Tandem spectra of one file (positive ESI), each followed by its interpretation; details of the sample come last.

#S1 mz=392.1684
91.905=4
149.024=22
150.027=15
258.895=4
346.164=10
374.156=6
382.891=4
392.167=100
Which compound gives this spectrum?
The ion is C18H27NNaO7+. Another ion of the same compound would help confirm this. Eluted at 178 s.

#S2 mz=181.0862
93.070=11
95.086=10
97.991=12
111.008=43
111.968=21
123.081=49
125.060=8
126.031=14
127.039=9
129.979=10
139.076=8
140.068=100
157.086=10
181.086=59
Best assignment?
The ion is C10H13O3+. Eluted at 204 s.

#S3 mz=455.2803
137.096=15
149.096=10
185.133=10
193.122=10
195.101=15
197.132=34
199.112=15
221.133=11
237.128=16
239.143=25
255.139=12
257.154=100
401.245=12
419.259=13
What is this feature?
Ion formula probably C28H39O5+. (p = 0.76). Eluted at 222 s.
Peak formulas, by exact mass: 137.096 = C9H13O+ | 149.096 = C10H13O+ | 185.133 = C14H17+ | 193.122 = C12H17O2+ | 195.101 = C11H15O3+ | 197.132 = C15H17+ | 199.112 = C14H15O+ | 221.133 = C17H17+ | 237.128 = C17H17O+ | 239.143 = C17H19O+ | 255.139 = C17H19O2+ | 257.154 = C17H21O2+ (C11H18O3 lost) | 419.259 = C28H35O3+ (2 H2O lost)

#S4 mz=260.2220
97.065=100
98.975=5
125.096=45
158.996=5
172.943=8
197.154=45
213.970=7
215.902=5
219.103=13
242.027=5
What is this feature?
Formula candidates: C14H30NO3+ 0.50. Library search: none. Eluted at 200 s.

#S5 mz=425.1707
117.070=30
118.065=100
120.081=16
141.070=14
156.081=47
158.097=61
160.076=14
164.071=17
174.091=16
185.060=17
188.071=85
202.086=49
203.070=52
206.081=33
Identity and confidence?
Likely formula C23H24N2O6 ([M+H]+, ion C23H25N2O6+). Likely class: Carboxylic acids and derivatives. (p = 0.75). Eluted at 159 s.
Peak formulas, by exact mass: 117.070 = C9H9+ | 118.065 = C8H8N+ | 120.081 = C8H10N+ | 141.070 = C11H9+ | 156.081 = C11H10N+ | 158.097 = C11H12N+ | 160.076 = C10H10NO+ | 164.071 = C9H10NO2+ | 174.091 = C11H12NO+ | 185.060 = C12H9O2+ | 188.071 = C11H10NO2+ | 202.086 = C12H12NO2+ | 203.070 = C12H11O3+ | 206.081 = C11H12NO3+

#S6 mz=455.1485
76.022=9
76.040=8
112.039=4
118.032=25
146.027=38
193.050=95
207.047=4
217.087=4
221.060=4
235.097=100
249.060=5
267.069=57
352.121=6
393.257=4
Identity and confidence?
Formula candidates: C20H27N2O8S+ 0.74. If right, neutral C20H26N2O8S, [M+H]+. If C20H27N2O8S+: main product ions: 352.121 C17H22NO5S+, 267.069 C13H15O4S+, 249.060 C9H13O8+, 235.097 C13H15O4+, 217.087 C13H13O3+, 193.050 C10H9O4+, 146.027 C5H8NO2S+, 118.032 C4H8NOS+, 76.040 C2H6NO2+, 76.022 C2H6NS+. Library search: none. Eluted at 180 s.

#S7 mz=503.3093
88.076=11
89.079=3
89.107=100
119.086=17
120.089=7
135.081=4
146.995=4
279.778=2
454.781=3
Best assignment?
By mass alone: 119.086 C9H11+, 89.107 C4H13N2+, 88.076 C4H10NO+. Formula candidates: C21H48N2O9P+ 0.11. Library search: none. Eluted at 289 s.

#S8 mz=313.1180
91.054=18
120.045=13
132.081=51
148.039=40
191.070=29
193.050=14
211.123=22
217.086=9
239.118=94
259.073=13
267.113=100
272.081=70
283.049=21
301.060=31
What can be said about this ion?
Probably not a sample metabolite as such: calcium adduct ion, CaC11H21N4O4+. (p = 0.53). Eluted at 165 s.

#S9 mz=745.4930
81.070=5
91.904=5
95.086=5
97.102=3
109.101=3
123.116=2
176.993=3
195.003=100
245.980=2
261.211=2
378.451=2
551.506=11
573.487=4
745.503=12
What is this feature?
By mass alone: 95.086 C7H11+, 81.070 C6H9+. No confident formula. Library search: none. Eluted at 342 s.

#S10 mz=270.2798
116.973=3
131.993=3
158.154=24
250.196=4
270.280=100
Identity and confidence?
Likely formula C17H35NO ([M+H]+, ion C17H36NO+). (p = 0.75). Eluted at 342 s.
Peak formulas, by exact mass: 158.154 = C9H20NO+ (C8H16 lost) | 270.280 = C17H36NO+ precursor
Candidates for C17H35NO [M+H]+, with the chance of each: 0.08 N-octylnonanamide, CCCCCCCCNC(=O)CCCCCCCC | 0.03 Capsi-amide, CC(=O)NCCCCCCCCCCCCC(C)C | 0.89 other

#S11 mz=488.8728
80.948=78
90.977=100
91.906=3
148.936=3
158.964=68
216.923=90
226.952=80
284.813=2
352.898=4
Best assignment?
Reads as inorganic or metal-containing ion. (p = 0.80). Eluted at 463 s.

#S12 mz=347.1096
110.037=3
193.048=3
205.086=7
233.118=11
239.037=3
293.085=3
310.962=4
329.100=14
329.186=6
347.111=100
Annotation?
Ion formula probably C16H20NaO7+. Another ion of the same compound would help confirm this. (p = 0.77). Eluted at 162 s.
Peak formulas, by exact mass: 110.037 = C6H6O2+• | 193.048 = C8H10NaO4+ (C8H10O3 lost) | 205.086 = C12H13O3+ (C4H7NaO4 lost) | 233.118 = C14H17O3+ (C2H3NaO4 lost) | 329.100 = C16H18NaO6+ (H2O lost) | 347.111 = C16H20NaO7+ precursor

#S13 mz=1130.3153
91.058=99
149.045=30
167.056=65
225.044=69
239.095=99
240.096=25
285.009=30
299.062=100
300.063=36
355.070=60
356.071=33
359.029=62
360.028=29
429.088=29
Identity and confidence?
Reads as siloxane background ion. (p = 0.95). Eluted at 449 s.

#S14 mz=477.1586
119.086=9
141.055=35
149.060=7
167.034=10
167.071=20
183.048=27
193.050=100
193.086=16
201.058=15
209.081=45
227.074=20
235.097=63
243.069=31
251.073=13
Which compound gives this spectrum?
Formula candidates: C24H29O8S+ 0.88. If C24H29O8S+: assigned ions: 251.073 C13H15O3S+, 243.069 C11H15O4S+, 235.097 C13H15O4+, 227.074 C11H15O3S+, 209.081 C11H13O4+, 201.058 C9H13O3S+, 193.086 C11H13O3+, 193.050 C10H9O4+, 183.048 C9H11O2S+, 167.071 C9H11O3+, 167.034 C8H7O4+, 149.060 C9H9O2+, 141.055 C7H9O3+, 119.086 C9H11+. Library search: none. Eluted at 279 s.

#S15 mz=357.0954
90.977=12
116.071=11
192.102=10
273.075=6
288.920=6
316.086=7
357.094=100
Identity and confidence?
The ion is C17H18NaO7+. Another ion of the same compound would help confirm this. Eluted at 180 s.

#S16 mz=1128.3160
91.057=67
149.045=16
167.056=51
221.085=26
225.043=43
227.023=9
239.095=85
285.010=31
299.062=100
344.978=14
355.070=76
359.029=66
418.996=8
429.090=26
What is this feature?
Reads as siloxane background ion. (p = 0.95). Eluted at 439 s.

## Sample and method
Sample origin: Bacillus subtilis
MS platform: Q Exactive
Project: Bacillus-Fungus interaction IV
Keywords: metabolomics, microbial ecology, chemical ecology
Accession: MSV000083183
